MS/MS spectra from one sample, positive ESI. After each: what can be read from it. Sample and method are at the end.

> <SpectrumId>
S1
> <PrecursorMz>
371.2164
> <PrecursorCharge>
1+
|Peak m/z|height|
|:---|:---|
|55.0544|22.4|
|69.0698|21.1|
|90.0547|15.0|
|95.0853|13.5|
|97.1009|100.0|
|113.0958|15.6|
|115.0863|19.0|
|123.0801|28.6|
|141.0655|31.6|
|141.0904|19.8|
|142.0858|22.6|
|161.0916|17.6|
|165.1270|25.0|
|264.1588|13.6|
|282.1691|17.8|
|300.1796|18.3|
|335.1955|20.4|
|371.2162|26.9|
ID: Ion formula probably C21H32NaO4+. A better scan would help confirm this. (p = 0.67). Observed at 298 s.
Peaks: 371.2162 precursor; 165.1270 C11H17O+; 141.0904 C8H13O2+; 123.0801 C8H11O+; 113.0958 C7H13O+; 97.1009 C7H13+; 95.0853 C7H11+; 69.0698 C5H9+; 55.0544 C4H7+

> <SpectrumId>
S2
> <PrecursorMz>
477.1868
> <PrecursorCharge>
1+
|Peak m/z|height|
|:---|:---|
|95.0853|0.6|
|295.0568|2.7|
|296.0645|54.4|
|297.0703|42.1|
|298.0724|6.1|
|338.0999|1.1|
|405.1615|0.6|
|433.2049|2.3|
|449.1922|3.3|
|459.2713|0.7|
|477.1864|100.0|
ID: Ion formula probably C26H30NaO7+. Another ion of the same compound would help confirm this. (p = 0.81). Observed at 299 s.
Peaks: 477.1864 precursor; 449.1922 C25H30NaO6+ (loss of CO); 296.0645 C15H13NaO5+•; 295.0568 C15H12NaO5+

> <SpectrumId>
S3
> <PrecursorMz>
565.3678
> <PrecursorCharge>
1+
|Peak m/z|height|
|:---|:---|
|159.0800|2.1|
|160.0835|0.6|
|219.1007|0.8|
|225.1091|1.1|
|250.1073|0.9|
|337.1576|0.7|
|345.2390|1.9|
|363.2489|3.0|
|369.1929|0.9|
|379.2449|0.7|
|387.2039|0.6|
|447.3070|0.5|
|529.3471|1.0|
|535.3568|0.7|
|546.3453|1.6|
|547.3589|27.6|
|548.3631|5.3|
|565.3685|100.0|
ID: Ion C30H54NaO8+, likely [M+Na]+ of C30H54O8; structure open. Class: Prenol lipids. (p = 0.84). Observed at 299 s.
Peaks: 565.3685 precursor; 547.3589 C30H52NaO7+ (loss of H2O); 363.2489 C20H36NaO4+; 345.2390 C20H34NaO3+; 159.0800 C11H11O+

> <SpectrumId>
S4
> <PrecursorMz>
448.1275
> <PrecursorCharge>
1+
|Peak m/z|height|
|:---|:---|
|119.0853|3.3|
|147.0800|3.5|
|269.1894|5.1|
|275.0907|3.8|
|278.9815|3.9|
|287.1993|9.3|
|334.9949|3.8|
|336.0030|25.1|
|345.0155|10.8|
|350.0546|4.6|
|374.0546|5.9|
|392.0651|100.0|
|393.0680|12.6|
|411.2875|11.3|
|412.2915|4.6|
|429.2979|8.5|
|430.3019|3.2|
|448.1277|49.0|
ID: Reads as metal adduct ion. (p = 0.50). Observed at 302 s.

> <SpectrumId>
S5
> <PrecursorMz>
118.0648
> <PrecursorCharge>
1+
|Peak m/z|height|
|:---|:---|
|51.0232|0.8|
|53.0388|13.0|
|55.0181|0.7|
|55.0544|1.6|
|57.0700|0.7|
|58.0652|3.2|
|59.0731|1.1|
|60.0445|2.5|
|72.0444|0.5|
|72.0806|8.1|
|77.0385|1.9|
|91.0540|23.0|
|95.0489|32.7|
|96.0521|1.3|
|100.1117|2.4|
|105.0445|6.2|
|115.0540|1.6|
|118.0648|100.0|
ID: The ion is C8H8N+. Observed at 303 s.

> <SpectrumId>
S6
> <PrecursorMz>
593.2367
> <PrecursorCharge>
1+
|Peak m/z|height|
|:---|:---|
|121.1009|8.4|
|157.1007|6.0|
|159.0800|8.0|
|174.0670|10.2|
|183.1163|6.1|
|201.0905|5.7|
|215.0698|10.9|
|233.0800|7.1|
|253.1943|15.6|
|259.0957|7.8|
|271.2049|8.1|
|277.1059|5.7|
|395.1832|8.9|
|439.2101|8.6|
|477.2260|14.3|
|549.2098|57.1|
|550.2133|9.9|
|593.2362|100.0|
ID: Formula candidates: C33H37O10+ 0.84. Assuming C33H37O10+: main product ions: 549.2098 C31H33O9+, 477.2260 C29H33O6+, 439.2101 C26H31O6+, 395.1832 C24H27O5+, 277.1059 C15H17O5+, 271.2049 C19H27O+, 259.0957 C15H15O4+, 253.1943 C19H25+, 233.0800 C13H13O4+, 215.0698 C13H11O3+, 201.0905 C13H13O2+, 183.1163 C14H15+, 159.0800 C11H11O+, 157.1007 C12H13+, 121.1009 C9H13+. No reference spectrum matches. Observed at 305 s.

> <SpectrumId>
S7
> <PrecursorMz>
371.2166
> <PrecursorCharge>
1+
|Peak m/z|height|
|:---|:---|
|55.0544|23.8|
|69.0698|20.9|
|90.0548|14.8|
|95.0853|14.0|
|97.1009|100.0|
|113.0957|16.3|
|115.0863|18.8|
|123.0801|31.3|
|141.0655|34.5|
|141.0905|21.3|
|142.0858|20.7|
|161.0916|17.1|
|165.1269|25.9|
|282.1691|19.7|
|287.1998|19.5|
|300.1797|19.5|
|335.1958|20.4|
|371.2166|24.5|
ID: Ion formula probably C21H32NaO4+. Another ion of the same compound would help confirm this. (p = 0.73). Observed at 309 s.
Peaks: 371.2166 precursor; 287.1998 C19H27O2+ (loss of C2H5NaO2); 165.1269 C11H17O+; 141.0905 C8H13O2+; 123.0801 C8H11O+; 113.0957 C7H13O+; 97.1009 C7H13+; 95.0853 C7H11+; 69.0698 C5H9+; 55.0544 C4H7+

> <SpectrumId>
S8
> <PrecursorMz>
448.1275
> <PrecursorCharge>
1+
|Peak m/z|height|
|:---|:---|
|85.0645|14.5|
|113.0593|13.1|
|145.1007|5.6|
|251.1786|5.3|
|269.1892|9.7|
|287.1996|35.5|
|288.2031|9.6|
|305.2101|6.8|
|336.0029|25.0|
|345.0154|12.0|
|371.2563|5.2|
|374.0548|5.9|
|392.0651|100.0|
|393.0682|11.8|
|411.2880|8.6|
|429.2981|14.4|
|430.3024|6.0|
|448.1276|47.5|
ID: Reads as metal adduct ion. (p = 0.50). Observed at 314 s.

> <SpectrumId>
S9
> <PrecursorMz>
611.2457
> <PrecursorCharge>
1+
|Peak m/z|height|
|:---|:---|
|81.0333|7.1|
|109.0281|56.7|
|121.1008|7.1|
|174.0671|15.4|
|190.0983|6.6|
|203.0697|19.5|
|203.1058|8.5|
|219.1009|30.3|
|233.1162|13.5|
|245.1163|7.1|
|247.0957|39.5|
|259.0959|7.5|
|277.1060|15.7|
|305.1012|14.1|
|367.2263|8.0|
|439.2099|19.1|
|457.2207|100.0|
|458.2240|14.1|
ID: Ion formula probably C33H39O11+. A better scan would help confirm this. (p = 0.70). Observed at 314 s.
Peaks: 457.2207 C26H33O7+; 439.2099 C26H31O6+; 367.2263 C24H31O3+; 305.1012 C16H17O6+; 277.1060 C15H17O5+; 259.0959 C15H15O4+; 247.0957 C14H15O4+; 245.1163 C15H17O3+; 233.1162 C14H17O3+; 219.1009 C13H15O3+; 203.1058 C13H15O2+; 203.0697 C12H11O3+; 174.0671 C11H10O2+•; 121.1008 C9H13+; 109.0281 C6H5O2+; 81.0333 C5H5O+

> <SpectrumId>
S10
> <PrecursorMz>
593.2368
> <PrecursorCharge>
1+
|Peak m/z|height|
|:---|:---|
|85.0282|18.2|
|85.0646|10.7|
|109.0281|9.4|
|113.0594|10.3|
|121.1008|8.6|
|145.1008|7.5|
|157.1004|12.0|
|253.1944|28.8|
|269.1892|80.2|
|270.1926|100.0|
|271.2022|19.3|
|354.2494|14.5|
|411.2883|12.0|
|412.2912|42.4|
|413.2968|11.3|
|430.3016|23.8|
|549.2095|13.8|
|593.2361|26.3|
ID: Small ions: 157.1004 C12H13+, 145.1008 C11H13+, 121.1008 C9H13+, 113.0594 C6H9O2+, 109.0281 C6H5O2+, 85.0646 C5H9O+, 85.0282 C4H5O2+. No confident formula. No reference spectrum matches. Observed at 315 s.

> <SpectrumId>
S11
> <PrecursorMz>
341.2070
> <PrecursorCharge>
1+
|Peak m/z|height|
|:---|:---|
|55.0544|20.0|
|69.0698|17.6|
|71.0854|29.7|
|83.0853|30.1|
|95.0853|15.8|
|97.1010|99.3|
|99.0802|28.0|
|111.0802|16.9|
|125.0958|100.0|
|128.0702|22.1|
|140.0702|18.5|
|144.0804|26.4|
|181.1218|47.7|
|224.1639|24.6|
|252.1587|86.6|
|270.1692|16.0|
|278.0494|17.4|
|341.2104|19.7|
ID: Ion formula probably C20H30NaO3+. The call may need more than this one scan. (p = 0.66). Observed at 315 s.
Peaks: 341.2104 precursor; 181.1218 C11H17O2+; 125.0958 C8H13O+; 111.0802 C7H11O+; 99.0802 C6H11O+; 97.1010 C7H13+; 95.0853 C7H11+; 83.0853 C6H11+; 71.0854 C5H11+; 69.0698 C5H9+; 55.0544 C4H7+

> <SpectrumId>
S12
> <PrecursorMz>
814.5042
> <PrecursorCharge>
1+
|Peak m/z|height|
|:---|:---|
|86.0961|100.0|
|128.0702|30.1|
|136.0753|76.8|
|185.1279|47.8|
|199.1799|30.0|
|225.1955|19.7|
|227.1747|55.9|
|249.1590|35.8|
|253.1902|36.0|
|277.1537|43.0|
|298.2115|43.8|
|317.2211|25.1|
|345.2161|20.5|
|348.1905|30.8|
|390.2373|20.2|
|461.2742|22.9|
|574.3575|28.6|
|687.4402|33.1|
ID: Small ions: 136.0753 C8H10NO+, 128.0702 C6H10NO2+, 86.0961 C5H12N+. No confident formula. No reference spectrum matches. Observed at 316 s.

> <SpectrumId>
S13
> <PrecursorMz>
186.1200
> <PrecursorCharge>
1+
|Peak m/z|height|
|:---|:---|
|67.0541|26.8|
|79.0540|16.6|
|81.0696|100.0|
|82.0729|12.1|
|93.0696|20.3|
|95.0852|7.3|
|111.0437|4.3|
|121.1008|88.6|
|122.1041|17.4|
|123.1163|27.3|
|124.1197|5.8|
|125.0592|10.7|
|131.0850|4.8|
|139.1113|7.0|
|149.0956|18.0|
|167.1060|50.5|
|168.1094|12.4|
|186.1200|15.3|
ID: Ion C10H17O3+, likely [M+H]+ of C10H16O3; structure open. The selected precursor is its M+1 isotope peak. (p = 0.88). Observed at 319 s.

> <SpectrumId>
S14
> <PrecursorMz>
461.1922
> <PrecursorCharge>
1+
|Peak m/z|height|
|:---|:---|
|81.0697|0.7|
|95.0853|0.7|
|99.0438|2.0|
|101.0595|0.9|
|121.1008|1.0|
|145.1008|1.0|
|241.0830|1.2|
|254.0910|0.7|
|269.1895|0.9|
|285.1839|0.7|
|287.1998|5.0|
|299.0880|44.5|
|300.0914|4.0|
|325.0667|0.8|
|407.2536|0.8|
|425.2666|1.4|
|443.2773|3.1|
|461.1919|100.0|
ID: Ion C26H30NaO6+, likely [M+Na]+ of C26H30O6; structure open. Another ion of the same compound would help confirm this. (p = 0.82). Observed at 321 s.
Peaks: 461.1919 precursor; 299.0880 C15H16NaO5+; 287.1998 C19H27O2+; 99.0438 C5H7O2+

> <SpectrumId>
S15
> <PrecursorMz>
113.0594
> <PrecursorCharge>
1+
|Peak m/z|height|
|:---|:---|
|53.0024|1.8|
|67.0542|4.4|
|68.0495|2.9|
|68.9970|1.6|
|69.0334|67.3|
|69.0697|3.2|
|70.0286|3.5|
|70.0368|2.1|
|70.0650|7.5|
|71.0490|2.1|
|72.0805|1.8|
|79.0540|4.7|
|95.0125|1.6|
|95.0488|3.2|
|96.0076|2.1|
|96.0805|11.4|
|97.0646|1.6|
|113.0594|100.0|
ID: Small ions: 79.0540 C6H7+, 70.0286 C3H4NO+, 69.0334 C4H5O+, 67.0542 C5H7+. No confident formula. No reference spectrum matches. Observed at 322 s.

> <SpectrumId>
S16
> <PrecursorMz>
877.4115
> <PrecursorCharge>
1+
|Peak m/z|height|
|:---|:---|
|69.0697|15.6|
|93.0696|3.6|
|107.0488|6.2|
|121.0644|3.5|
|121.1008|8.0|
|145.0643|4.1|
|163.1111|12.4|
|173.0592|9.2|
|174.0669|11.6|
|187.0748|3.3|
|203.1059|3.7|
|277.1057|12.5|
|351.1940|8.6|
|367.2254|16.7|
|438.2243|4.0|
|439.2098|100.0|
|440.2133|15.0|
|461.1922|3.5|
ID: Ion C52H61O12+, likely [2M+H]+ of C26H30O6; structure open. Another ion of the same compound would help confirm this. (p = 0.72). Observed at 324 s.
Peaks: 439.2098 C26H31O6+; 367.2254 C24H31O3+; 351.1940 C23H27O3+; 277.1057 C15H17O5+; 174.0669 C11H10O2+•; 173.0592 C11H9O2+; 163.1111 C11H15O+; 145.0643 C10H9O+; 121.1008 C9H13+; 107.0488 C7H7O+; 69.0697 C5H9+

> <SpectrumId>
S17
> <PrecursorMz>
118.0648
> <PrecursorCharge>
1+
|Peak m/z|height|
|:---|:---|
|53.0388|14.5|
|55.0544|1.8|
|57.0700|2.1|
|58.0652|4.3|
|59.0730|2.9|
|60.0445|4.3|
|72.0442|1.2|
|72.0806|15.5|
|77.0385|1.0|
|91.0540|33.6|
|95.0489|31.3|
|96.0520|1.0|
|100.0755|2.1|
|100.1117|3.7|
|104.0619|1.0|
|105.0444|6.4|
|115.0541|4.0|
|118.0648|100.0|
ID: The ion is C8H8N+. A better scan would help confirm this. Observed at 327 s.

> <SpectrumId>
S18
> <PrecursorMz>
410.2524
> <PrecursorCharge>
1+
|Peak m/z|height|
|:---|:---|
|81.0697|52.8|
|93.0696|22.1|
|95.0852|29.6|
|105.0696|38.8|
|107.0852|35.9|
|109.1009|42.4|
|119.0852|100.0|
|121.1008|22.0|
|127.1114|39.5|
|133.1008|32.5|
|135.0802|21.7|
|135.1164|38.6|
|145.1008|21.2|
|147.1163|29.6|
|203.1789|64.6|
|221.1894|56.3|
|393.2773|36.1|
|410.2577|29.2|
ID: Ion C22H36NO6+, likely [M+NH4]+ of C22H32O6; structure open. Class: Prenol lipids. (p = 0.86). Observed at 328 s.
Peaks: 221.1894 C15H25O+; 203.1789 C15H23+; 147.1163 C11H15+; 145.1008 C11H13+; 135.1164 C10H15+; 135.0802 C9H11O+; 133.1008 C10H13+; 127.1114 C8H15O+; 121.1008 C9H13+; 119.0852 C9H11+; 109.1009 C8H13+; 107.0852 C8H11+; 105.0696 C8H9+; 95.0852 C7H11+; 93.0696 C7H9+; 81.0697 C6H9+

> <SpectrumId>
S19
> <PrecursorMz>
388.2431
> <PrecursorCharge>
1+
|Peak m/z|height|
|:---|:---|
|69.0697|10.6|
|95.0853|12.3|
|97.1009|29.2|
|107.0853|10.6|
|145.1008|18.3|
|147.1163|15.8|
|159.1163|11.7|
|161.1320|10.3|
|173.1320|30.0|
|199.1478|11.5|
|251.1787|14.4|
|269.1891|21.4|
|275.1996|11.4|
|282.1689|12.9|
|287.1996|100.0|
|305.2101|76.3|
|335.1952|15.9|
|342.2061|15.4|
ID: Small ions: 173.1320 C13H17+, 161.1320 C12H17+, 159.1163 C12H15+, 147.1163 C11H15+, 145.1008 C11H13+, 107.0853 C8H11+, 97.1009 C7H13+, 95.0853 C7H11+, 69.0697 C5H9+. No confident formula. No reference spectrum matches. Observed at 328 s.

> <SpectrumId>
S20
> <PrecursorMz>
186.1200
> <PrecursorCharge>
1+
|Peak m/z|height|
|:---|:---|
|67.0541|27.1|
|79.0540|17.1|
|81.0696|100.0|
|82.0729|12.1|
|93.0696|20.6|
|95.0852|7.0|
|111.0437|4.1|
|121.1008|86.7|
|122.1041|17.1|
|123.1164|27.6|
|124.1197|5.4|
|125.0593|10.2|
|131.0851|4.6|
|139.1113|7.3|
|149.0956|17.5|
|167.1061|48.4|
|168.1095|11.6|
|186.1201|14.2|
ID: Ion C10H17O3+, likely [M+H]+ of C10H16O3; structure open. The selected precursor is its M+1 isotope peak. (p = 0.88). Observed at 330 s.

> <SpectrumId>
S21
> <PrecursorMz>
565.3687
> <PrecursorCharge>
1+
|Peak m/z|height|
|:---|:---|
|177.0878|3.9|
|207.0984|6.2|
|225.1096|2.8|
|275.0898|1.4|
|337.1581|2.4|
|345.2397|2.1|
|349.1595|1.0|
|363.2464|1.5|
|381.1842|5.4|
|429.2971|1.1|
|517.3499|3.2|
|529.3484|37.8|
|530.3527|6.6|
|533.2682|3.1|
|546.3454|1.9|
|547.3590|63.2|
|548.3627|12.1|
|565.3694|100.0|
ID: Ion C30H54NaO8+, likely [M+Na]+ of C30H54O8; structure open. (p = 0.84). Observed at 330 s.
Peaks: 565.3694 precursor; 547.3590 C30H52NaO7+ (loss of H2O); 517.3499 C29H50NaO6+ (loss of CH4O2); 225.1096 C10H18NaO4+; 207.0984 C10H16NaO3+; 177.0878 C9H14NaO2+

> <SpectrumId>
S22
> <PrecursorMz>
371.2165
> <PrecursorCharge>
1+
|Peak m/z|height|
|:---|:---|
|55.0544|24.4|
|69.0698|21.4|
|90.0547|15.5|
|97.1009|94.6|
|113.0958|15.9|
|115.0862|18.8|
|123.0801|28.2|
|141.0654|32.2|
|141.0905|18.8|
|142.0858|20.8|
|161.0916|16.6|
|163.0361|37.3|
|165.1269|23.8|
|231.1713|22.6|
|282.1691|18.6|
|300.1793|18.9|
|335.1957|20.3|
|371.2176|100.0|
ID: Ion C21H32NaO4+, likely [M+Na]+ of C21H32O4; structure open. A better scan would help confirm this. (p = 0.74). Observed at 331 s.
Peaks: 371.2176 precursor; 231.1713 C14H24NaO+; 165.1269 C11H17O+; 163.0361 C7H8NaO3+; 141.0905 C8H13O2+; 123.0801 C8H11O+; 113.0958 C7H13O+; 97.1009 C7H13+; 69.0698 C5H9+; 55.0544 C4H7+

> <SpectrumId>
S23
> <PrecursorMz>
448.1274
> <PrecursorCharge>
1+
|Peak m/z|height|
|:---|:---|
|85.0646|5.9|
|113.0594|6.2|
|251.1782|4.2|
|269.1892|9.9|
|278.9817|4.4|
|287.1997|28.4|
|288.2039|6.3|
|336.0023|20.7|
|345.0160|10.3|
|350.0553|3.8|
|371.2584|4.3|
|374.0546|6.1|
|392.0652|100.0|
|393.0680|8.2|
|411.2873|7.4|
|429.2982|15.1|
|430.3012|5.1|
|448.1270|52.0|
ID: Reads as metal adduct ion. (p = 0.50). Observed at 337 s.

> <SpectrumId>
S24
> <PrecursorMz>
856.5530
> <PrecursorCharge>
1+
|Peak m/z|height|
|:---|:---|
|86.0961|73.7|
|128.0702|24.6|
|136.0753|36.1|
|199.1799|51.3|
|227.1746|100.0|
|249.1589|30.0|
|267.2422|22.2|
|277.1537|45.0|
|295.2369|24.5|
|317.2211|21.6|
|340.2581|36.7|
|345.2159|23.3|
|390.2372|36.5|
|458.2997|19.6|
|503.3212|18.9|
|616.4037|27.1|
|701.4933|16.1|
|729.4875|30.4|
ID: Small ions: 136.0753 C8H10NO+, 128.0702 C6H10NO2+, 86.0961 C5H12N+. No confident formula. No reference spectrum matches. Observed at 339 s.

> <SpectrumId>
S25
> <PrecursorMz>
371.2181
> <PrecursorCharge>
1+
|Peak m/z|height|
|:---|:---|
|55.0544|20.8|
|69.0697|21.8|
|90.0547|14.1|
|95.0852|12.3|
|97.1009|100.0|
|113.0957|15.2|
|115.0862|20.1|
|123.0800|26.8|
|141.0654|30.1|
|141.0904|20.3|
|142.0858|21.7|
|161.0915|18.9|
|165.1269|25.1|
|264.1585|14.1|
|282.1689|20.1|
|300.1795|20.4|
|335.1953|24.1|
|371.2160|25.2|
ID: Ion C21H32NaO4+, likely [M+Na]+ of C21H32O4; structure open. A better scan would help confirm this. (p = 0.90). Observed at 342 s.
Peaks: 371.2160 precursor; 165.1269 C11H17O+; 141.0904 C8H13O2+; 123.0800 C8H11O+; 113.0957 C7H13O+; 97.1009 C7H13+; 95.0852 C7H11+; 69.0697 C5H9+; 55.0544 C4H7+

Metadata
Organism: Alternaria
Acquired on: Q Exactive
Method: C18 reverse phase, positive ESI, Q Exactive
Extract: ethyl acetate
Time: 3 weeks
Material: fungal culture extract
Study: Chemical and Genetic Fungal Diversity
Accession: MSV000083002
